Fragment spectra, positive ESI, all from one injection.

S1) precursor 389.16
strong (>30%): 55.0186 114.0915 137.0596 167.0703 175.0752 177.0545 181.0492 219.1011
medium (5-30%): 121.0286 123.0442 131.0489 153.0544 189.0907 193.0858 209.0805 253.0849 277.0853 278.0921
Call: Low-mass fragments fit 153.0544 C8H9O3+, 131.0489 C9H7O+, 123.0442 C7H7O2+, 114.0915 C6H12NO+. Retention 170 s.

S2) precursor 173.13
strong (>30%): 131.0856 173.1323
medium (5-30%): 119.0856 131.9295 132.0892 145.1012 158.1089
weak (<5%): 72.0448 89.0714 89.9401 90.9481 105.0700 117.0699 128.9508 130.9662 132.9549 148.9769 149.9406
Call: Low-mass fragments fit 89.0714 C3H9N2O+. Retention 179 s.

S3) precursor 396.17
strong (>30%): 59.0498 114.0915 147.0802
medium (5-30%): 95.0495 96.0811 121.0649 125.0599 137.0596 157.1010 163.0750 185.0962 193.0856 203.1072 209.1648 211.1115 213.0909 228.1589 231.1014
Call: Low-mass fragments fit 157.1010 C12H13+, 147.0802 C10H11O+, 125.0599 C7H9O2+, 121.0649 C8H9O+, 114.0915 C6H12NO+, 96.0811 C6H10N+, 95.0495 C6H7O+. Retention 169 s.

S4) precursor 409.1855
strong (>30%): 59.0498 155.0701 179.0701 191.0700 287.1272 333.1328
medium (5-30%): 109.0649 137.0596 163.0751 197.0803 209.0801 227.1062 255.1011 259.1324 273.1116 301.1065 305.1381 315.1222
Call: Low-mass fragments fit 155.0701 C8H11O3+, 109.0649 C7H9O+. Retention 175 s.

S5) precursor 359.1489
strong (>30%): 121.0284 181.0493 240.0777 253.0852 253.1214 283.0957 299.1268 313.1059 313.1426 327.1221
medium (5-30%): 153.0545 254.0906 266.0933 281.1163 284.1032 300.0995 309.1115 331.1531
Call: Low-mass fragments fit 153.0545 C8H9O3+. Retention 169 s.

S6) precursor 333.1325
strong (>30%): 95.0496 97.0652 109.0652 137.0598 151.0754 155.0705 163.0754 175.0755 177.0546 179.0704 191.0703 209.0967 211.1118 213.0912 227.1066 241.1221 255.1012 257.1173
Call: Low-mass fragments fit 155.0705 C8H11O3+, 109.0652 C7H9O+, 97.0652 C6H9O+, 95.0496 C6H7O+. Retention 176 s.

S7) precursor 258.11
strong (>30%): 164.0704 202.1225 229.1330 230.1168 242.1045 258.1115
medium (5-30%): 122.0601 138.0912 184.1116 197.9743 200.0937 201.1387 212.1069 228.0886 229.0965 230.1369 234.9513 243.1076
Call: Low-mass fragments fit 138.0912 C8H12NO+, 122.0601 C7H8NO+. Retention 179 s.

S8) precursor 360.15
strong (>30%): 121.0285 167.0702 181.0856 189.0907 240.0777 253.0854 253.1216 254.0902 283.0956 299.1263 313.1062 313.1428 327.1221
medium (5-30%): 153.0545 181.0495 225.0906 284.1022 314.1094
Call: Low-mass fragments fit 153.0545 C8H9O3+. Retention 170 s.

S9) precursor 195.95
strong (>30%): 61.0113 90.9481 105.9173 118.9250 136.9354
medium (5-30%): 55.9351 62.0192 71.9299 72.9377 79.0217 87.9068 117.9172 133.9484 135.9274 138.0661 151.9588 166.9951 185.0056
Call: Reads as inorganic or metal-containing ion. Retention 170 s.

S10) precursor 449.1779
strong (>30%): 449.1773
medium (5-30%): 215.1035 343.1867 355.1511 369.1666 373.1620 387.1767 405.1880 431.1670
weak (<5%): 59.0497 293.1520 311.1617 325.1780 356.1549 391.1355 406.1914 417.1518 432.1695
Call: Low-mass fragments fit 59.0497 C3H7O+. Retention 175 s.

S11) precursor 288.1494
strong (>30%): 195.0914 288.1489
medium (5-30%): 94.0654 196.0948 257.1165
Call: Low-mass fragments fit 94.0654 C6H8N+. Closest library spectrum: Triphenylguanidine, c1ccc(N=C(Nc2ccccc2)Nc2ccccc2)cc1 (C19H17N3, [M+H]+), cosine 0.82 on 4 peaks; too weak to name it. Retention 179 s.

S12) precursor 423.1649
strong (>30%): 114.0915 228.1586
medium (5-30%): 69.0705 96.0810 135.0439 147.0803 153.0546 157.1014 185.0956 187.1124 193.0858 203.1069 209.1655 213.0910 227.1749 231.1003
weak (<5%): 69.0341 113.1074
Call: Low-mass fragments fit 157.1014 C12H13+, 153.0546 C8H9O3+, 147.0803 C10H11O+, 114.0915 C6H12NO+, 96.0810 C6H10N+, 69.0705 C5H9+. Retention 169 s.

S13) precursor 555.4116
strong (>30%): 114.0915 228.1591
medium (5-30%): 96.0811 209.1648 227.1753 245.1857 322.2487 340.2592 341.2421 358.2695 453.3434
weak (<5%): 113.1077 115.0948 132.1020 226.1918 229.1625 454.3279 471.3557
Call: Low-mass fragments fit 114.0915 C6H12NO+, 96.0811 C6H10N+. Retention 168 s.

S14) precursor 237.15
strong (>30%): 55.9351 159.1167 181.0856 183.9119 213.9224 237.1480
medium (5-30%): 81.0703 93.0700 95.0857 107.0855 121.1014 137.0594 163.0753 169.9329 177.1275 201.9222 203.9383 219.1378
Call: Low-mass fragments fit 159.1167 C12H15+, 107.0855 C8H11+, 95.0857 C7H11+, 93.0700 C7H9+, 81.0703 C6H9+. Retention 180 s.

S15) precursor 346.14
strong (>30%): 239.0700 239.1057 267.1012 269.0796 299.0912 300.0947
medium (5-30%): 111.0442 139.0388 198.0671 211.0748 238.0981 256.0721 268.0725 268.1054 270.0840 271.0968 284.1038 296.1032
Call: Low-mass fragments fit 139.0388 C7H7O3+, 111.0442 C6H7O2+. Retention 170 s.

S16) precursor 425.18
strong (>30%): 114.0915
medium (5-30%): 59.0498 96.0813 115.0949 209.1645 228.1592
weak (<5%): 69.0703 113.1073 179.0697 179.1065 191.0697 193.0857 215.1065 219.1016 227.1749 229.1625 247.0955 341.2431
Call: Low-mass fragments fit 114.0915 C6H12NO+, 96.0813 C6H10N+, 59.0498 C3H7O+. Retention 168 s.

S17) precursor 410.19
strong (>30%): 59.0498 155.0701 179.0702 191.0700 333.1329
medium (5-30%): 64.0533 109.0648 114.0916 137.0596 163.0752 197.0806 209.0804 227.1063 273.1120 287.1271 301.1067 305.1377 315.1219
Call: Likely formula C21H28O8 ([M+H]+, ion C21H29O8+). What was isolated is the M+1 isotope of that ion. Retention 179 s.

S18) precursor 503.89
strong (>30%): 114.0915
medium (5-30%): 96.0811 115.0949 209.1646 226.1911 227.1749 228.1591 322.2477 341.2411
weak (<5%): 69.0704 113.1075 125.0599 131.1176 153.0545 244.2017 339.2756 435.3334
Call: Low-mass fragments fit 114.0915 C6H12NO+, 96.0811 C6H10N+. Retention 170 s.

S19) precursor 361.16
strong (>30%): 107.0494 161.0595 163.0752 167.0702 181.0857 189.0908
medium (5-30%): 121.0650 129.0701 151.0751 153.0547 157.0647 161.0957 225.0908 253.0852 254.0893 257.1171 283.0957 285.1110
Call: Reads as calcium adduct ion (CaC15H31NO4S+). Retention 169 s.

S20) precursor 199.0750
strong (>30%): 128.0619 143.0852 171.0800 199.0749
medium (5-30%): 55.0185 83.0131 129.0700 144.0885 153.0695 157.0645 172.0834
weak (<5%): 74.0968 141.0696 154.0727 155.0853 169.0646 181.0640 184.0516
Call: Low-mass fragments fit 129.0700 C10H9+, 83.0131 C4H3O2+, 55.0185 C3H3O+. Retention 175 s.

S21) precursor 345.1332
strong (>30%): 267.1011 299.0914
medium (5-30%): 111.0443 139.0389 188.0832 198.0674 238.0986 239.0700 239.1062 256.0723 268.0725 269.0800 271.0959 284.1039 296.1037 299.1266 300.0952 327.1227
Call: Low-mass fragments fit 139.0389 C7H7O3+, 111.0443 C6H7O2+. Retention 170 s.

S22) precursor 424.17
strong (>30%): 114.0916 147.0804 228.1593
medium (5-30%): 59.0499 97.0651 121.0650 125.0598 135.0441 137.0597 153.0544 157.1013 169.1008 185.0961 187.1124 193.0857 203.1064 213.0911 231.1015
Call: Low-mass fragments fit 157.1013 C12H13+, 153.0544 C8H9O3+, 147.0804 C10H11O+, 125.0598 C7H9O2+, 121.0650 C8H9O+, 114.0916 C6H12NO+, 97.0651 C6H9O+. Retention 167 s.

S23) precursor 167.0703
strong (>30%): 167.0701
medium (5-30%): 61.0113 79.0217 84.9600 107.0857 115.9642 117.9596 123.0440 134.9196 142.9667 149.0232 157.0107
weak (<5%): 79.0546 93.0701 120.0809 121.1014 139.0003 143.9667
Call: Low-mass fragments fit 123.0440 C7H7O2+, 107.0857 C8H11+, 93.0701 C7H9+, 79.0546 C6H7+. Retention 173 s.

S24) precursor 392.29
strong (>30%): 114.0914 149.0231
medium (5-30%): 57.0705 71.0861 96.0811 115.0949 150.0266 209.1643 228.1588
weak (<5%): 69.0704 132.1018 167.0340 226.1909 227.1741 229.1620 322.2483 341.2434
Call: Low-mass fragments fit 149.0231 C8H5O3+, 114.0914 C6H12NO+, 96.0811 C6H10N+, 71.0861 C5H11+. Retention 174 s.

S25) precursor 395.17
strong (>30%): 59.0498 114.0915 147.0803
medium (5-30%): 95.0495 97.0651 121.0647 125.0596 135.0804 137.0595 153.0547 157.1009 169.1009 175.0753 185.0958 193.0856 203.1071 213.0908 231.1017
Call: Low-mass fragments fit 169.1009 C13H13+, 153.0547 C8H9O3+, 147.0803 C10H11O+, 135.0804 C9H11O+, 125.0596 C7H9O2+, 121.0647 C8H9O+, 114.0915 C6H12NO+, 97.0651 C6H9O+, 95.0495 C6H7O+. Retention 168 s.

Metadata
Organism or sample type: Euphorbiaceae
Mass spectrometer: Q-Exactive Plus
Preparation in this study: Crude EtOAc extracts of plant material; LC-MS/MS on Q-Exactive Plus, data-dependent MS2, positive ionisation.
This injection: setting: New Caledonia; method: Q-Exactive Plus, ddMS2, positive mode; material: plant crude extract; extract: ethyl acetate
Data set: New Caledonian Euphorbiaceae part2
